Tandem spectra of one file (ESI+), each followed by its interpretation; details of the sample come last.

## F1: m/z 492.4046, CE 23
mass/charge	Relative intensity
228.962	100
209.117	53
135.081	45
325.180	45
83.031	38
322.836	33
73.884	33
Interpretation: Ion formula probably C30H54NO4+. This scan alone may not settle the call. Some main peaks are unassigned, so the spectrum may be mixed. tR 761 s.

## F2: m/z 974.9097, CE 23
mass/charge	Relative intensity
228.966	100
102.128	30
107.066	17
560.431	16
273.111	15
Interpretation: Ion formula probably C62H120NO6+. tR 762 s.

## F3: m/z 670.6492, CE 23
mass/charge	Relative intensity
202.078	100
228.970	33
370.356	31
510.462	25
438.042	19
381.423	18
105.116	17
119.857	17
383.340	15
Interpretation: Ion formula probably C45H84NO2+. Some main peaks are unassigned, so the spectrum may be mixed. tR 763 s.

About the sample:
Organism: Homo sapiens
MS platform: Thermo Orbitrap Exploris 240
Preparation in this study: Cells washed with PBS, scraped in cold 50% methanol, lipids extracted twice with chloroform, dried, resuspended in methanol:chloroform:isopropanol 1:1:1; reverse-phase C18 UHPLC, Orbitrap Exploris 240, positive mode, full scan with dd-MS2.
Sample: treatment: HCMV infection (TB40/E-GFP); time: 72 hours post infection; material: cultured fibroblast cells; strain: HFF-hTERT fibroblasts; sample source: Primary human fibroblast cells (HFF)
Study: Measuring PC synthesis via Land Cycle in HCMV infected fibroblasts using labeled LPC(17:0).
